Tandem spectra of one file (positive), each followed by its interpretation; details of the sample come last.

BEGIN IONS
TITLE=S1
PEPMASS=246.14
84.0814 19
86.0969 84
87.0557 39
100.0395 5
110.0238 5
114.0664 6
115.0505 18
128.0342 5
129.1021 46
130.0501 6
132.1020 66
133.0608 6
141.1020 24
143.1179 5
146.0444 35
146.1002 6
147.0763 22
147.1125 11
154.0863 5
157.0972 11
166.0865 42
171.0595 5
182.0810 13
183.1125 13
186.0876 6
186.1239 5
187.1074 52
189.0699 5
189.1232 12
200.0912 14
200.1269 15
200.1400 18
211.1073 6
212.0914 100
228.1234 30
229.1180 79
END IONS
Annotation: Low-mass fragments fit 143.1179 C7H15N2O+, 129.1021 C6H13N2O+, 114.0664 C4H8N3O+, 87.0557 C3H7N2O+. No confident formula. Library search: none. Eluted at 72 s.

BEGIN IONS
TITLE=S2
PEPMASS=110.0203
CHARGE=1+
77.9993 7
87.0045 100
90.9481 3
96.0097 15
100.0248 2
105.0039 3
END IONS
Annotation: Likely magnesium adduct ion: MgC2H4N3O+. Estimated probability 0.92. Eluted at 72 s.

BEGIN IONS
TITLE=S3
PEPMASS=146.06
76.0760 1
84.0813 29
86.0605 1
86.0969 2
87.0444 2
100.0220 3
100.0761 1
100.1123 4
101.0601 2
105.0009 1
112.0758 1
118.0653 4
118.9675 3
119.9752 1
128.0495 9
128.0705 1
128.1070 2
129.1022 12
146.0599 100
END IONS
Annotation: Low-mass fragments fit 128.0495 C9H6N+, 118.0653 C8H8N+, 84.0813 C5H10N+. Possible markers: 84.0813 (lysine or pipecolate immonium). No confident formula. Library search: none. Eluted at 73 s.

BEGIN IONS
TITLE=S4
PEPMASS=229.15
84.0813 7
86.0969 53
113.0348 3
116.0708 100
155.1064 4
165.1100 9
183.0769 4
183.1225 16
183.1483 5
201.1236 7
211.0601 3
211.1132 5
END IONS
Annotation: Low-mass fragments fit 86.0969 C5H12N+, 84.0813 C5H10N+. Possible markers: 86.0969 (leucine or isoleucine immonium). No confident formula. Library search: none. Eluted at 73 s.

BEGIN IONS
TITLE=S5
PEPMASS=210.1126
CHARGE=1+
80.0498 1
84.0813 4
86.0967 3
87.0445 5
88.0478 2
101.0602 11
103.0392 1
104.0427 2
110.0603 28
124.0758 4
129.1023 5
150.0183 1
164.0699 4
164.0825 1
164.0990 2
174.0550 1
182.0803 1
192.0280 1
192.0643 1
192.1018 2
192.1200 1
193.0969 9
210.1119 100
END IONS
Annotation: Low-mass fragments fit 129.1023 C6H13N2O+, 124.0758 C7H10NO+, 110.0603 C6H8NO+, 101.0602 C5H9O2+, 87.0445 C4H7O2+, 86.0967 C5H12N+, 84.0813 C5H10N+. No confident formula. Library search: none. Eluted at 73 s.

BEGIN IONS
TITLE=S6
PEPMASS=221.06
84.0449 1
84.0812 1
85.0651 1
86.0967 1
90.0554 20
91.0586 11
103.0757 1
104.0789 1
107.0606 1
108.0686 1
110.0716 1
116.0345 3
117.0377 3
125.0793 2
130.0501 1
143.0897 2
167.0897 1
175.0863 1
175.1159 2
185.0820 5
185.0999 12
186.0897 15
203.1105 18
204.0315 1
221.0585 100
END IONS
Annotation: Low-mass fragments fit 130.0501 C5H8NO3+, 116.0345 C4H6NO3+, 107.0606 C6H7N2+, 103.0757 C5H11O2+, 90.0554 C3H8NO2+, 84.0449 C4H6NO+. No confident formula. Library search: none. Eluted at 74 s.

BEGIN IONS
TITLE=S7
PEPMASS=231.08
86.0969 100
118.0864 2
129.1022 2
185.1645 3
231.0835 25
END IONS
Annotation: Low-mass fragments fit 86.0969 C5H12N+. Possible markers: 86.0969 (leucine or isoleucine immonium). No confident formula. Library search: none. Eluted at 77 s.

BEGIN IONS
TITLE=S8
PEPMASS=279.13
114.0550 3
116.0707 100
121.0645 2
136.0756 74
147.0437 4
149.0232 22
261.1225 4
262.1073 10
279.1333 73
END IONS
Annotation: Low-mass fragments fit 136.0756 C8H10NO+, 116.0707 C5H10NO2+. Possible markers: 136.0756 (tyrosine immonium). No confident formula. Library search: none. Eluted at 77 s.

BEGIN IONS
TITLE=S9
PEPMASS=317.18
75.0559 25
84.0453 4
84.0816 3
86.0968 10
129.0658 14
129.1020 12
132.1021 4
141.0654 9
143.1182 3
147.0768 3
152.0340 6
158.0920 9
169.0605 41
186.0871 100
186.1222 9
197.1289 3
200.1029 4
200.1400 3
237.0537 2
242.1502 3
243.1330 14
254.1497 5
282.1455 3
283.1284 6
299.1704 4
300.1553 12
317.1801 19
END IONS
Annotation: Low-mass fragments fit 169.0605 C7H9N2O3+, 158.0920 C6H12N3O2+, 141.0654 C6H9N2O2+, 129.1020 C6H13N2O+, 129.0658 C5H9N2O2+, 86.0968 C5H12N+, 75.0559 C2H7N2O+. No confident formula. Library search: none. Eluted at 77 s.

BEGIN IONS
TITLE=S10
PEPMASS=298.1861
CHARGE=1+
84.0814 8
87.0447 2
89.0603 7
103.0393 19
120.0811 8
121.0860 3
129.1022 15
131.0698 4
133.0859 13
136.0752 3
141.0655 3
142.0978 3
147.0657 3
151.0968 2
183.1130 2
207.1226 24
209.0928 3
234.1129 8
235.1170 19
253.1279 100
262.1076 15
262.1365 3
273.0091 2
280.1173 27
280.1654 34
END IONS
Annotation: Low-mass fragments fit 133.0859 C6H13O3+, 129.1022 C6H13N2O+, 89.0603 C4H9O2+, 84.0814 C5H10N+. No confident formula. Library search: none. Eluted at 79 s.

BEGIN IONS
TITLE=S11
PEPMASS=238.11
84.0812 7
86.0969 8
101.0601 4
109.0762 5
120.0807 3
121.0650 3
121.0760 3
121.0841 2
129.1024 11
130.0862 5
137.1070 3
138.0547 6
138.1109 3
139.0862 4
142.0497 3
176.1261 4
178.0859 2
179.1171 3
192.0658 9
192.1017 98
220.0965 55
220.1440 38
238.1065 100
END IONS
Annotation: Low-mass fragments fit 86.0969 C5H12N+, 84.0812 C5H10N+. No confident formula. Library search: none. Eluted at 80 s.

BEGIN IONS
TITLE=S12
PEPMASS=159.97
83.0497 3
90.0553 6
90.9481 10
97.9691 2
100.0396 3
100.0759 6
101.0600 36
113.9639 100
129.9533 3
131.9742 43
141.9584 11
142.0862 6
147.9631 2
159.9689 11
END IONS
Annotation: Likely inorganic or metal-containing ion. Estimated probability 0.80. Eluted at 80 s.

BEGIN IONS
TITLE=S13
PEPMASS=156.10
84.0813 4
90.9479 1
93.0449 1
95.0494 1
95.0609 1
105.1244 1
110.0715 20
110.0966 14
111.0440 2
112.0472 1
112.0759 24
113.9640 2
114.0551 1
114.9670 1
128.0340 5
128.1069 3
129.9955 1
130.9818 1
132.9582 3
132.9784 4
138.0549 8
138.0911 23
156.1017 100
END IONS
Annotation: Low-mass fragments fit 128.1069 C7H14NO+, 112.0759 C6H10NO+, 111.0440 C6H7O2+, 110.0715 C5H8N3+, 84.0813 C5H10N+. Possible markers: 110.0715 (histidine immonium), 84.0813 (lysine or pipecolate immonium). No confident formula. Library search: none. Eluted at 81 s.

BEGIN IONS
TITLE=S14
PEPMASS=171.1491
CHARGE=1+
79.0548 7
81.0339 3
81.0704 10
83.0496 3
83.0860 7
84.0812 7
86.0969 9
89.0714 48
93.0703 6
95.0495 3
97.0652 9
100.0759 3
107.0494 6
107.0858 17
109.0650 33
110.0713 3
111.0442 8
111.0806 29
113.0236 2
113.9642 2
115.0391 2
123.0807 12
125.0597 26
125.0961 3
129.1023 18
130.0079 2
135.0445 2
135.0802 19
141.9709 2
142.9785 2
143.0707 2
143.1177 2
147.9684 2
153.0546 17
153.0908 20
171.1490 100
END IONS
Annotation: Low-mass fragments fit 129.1023 C6H13N2O+, 125.0961 C8H13O+, 111.0806 C7H11O+, 100.0759 C5H10NO+, 97.0652 C6H9O+, 89.0714 C3H9N2O+, 86.0969 C5H12N+, 84.0812 C5H10N+, 83.0860 C6H11+, 83.0496 C5H7O+, 81.0704 C6H9+. Possible markers: 86.0969 (leucine or isoleucine immonium). No confident formula. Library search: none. Eluted at 82 s.

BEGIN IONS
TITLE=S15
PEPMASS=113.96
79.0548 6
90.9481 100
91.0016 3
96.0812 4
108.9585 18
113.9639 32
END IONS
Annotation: Likely inorganic or metal-containing ion. A better scan would help confirm this. Estimated probability 0.78. Eluted at 82 s.

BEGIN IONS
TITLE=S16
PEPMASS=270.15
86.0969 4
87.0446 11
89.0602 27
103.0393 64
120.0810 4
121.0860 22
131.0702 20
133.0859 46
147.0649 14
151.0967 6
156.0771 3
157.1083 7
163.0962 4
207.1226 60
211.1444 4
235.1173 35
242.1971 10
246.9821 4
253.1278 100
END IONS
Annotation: Low-mass fragments fit 151.0967 C6H15O4+, 133.0859 C6H13O3+, 121.0860 C5H13O3+, 89.0602 C4H9O2+, 87.0446 C4H7O2+. Possible markers: 133.0859 (polyethylene glycol unit), 89.0602 (polyethylene glycol unit). No confident formula. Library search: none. Eluted at 83 s.

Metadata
Species: Homo sapiens
Instrument: Q Exactive
Method: Q Exactive
Material: feces
Dataset: AMG SeedGrant
Tags: fecal, American gut, uk gut
